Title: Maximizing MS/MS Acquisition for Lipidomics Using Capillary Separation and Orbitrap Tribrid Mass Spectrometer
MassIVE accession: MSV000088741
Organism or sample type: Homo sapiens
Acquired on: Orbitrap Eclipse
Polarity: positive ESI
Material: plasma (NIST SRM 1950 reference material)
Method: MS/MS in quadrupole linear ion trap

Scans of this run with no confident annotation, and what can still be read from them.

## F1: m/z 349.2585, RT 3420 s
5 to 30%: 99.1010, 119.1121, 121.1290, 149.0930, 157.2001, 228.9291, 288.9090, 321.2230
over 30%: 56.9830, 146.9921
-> Best ion formula, uncertain: C18H37O6+.

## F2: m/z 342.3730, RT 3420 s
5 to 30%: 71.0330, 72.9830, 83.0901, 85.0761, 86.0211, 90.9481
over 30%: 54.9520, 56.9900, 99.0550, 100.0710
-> Formula: undetermined. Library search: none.

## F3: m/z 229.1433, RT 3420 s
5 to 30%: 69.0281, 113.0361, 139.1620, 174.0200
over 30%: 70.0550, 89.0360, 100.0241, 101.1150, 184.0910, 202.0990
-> Best ion formula, uncertain: C12H21O4+. This ion alone may not settle the call. Much of the strong signal is not assigned to this ion.

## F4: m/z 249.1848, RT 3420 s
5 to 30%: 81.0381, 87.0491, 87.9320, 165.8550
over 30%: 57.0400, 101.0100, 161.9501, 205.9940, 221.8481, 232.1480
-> Formula: undetermined. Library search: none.

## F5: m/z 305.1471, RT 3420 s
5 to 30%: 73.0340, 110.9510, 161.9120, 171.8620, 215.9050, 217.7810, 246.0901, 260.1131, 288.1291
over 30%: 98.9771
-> Best ion formula, uncertain: C14H22N2NaO4+. This ion alone may not settle the call. Much of the strong signal is not assigned to this ion.

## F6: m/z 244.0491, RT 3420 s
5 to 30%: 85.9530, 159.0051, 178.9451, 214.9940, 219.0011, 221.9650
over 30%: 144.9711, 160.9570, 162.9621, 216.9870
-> Likely inorganic or metal-containing ion. (p = 0.65)

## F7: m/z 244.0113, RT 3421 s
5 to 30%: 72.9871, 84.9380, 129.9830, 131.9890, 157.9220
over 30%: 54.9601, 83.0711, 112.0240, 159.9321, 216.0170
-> Likely inorganic or metal-containing ion. (p = 0.65)

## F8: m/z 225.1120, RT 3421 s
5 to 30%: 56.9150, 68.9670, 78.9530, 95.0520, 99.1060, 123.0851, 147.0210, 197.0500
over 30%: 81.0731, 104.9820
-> Ion formula C12H17O4+; adduct and structure open. A better scan would help confirm this.

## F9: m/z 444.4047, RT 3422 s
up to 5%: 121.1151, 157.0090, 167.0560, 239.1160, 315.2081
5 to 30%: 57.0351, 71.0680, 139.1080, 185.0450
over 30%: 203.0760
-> Ion formula C26H54NO4+; adduct and structure open. A better scan would help confirm this. Much of the strong signal is not assigned to this ion.

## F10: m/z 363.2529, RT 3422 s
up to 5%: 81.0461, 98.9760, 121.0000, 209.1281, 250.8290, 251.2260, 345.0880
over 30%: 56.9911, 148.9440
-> Ion formula C22H35O4+; adduct and structure open. A better scan would help confirm this. Much of the strong signal is not assigned to this ion.

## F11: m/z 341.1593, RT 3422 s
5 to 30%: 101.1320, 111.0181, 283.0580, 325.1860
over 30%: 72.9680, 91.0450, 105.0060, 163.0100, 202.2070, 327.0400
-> Formula: undetermined. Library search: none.

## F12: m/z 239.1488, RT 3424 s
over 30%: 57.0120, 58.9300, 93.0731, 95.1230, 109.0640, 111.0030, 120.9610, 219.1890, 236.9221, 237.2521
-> Formula: undetermined. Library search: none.

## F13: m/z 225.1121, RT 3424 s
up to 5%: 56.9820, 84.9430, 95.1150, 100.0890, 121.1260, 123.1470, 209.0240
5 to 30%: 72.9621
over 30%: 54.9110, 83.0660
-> Ion formula C12H17O4+; adduct and structure open. A better scan would help confirm this. Much of the strong signal is not assigned to this ion.

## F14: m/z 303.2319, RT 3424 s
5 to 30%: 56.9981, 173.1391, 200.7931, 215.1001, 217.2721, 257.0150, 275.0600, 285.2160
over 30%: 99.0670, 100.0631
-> Best ion formula, uncertain: C20H31O2+. Much of the strong signal is not assigned to this ion.

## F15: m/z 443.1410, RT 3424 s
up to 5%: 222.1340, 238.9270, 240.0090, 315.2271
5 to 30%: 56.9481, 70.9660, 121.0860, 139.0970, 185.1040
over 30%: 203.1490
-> Formula: undetermined. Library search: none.

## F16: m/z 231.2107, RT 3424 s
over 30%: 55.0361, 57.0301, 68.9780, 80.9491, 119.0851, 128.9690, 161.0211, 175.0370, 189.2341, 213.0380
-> Formula: undetermined. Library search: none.

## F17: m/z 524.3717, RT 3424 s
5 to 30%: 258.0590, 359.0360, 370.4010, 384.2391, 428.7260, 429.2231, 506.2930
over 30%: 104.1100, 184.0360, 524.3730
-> Best ion formula, uncertain: C26H55NO7P+. (p = 0.85).
Peak assignments: 184.0360: C4H11NO5P+; 524.3730: C26H55NO7P+ precursor

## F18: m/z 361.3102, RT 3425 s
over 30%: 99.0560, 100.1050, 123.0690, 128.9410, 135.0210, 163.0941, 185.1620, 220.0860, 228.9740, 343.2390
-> Formula: undetermined. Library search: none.

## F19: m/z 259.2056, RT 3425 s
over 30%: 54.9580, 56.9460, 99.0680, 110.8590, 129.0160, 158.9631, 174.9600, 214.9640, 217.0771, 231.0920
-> Best ion formula, uncertain: C18H27O+. Much of the strong signal is not assigned to this ion.

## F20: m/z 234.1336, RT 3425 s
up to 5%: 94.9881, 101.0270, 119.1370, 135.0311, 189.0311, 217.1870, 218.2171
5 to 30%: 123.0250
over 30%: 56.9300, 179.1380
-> Best ion formula, uncertain: C10H20NO5+. Much of the strong signal is not assigned to this ion.

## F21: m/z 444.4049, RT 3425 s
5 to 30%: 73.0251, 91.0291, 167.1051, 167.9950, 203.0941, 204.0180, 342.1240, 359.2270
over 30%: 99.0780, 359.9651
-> Best ion formula, uncertain: C26H54NO4+. A better scan would help confirm this. Much of the strong signal is not assigned to this ion.

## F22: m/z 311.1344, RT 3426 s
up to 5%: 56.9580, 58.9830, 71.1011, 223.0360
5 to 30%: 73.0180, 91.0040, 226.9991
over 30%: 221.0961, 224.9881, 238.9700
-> Likely siloxane background ion. A better scan would help confirm this. (p = 0.93)

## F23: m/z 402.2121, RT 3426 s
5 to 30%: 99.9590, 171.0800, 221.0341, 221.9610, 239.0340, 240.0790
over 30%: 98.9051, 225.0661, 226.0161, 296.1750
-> Likely siloxane background ion. A better scan would help confirm this. (p = 0.93)

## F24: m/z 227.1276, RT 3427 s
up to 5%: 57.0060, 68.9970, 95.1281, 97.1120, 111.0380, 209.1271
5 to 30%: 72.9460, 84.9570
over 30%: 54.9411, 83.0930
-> Ion formula C12H19O4+; adduct and structure open. A better scan would help confirm this. Much of the strong signal is not assigned to this ion.

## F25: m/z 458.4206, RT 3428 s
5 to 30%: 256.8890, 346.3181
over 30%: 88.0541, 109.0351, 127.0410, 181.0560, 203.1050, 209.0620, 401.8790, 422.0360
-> Best ion formula, uncertain: C27H56NO4+. Much of the strong signal is not assigned to this ion.

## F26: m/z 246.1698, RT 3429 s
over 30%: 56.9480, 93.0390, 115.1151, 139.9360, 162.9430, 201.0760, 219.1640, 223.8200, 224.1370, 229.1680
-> Best ion formula, uncertain: C12H24NO4+. Much of the strong signal is not assigned to this ion.

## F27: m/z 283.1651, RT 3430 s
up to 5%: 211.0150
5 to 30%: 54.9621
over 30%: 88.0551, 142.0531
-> Best ion formula, uncertain: C14H23N2O4+. A better scan would help confirm this. (p = 0.78).
Peak assignments: 142.0531: C9H6N2+•
Ranked candidates for C7H11NO2 [2M+H]+: 1-morpholin-4-ylprop-2-en-1-one, C=CC(=O)N1CCOCC1: 0.30; none of these: 0.70

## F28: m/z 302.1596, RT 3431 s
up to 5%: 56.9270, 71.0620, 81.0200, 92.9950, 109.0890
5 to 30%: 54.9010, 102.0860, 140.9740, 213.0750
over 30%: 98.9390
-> Best ion formula, uncertain: C14H24NO6+. A better scan would help confirm this. Much of the strong signal is not assigned to this ion.

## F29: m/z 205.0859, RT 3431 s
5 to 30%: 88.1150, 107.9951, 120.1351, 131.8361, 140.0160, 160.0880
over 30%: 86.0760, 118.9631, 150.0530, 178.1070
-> Best ion formula, uncertain: C12H13O3+. Much of the strong signal is not assigned to this ion.

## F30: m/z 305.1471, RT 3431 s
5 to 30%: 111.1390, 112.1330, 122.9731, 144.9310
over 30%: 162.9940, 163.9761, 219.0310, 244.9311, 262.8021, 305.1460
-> Best ion formula, uncertain: C14H22N2NaO4+. This ion alone may not settle the call. Much of the strong signal is not assigned to this ion.
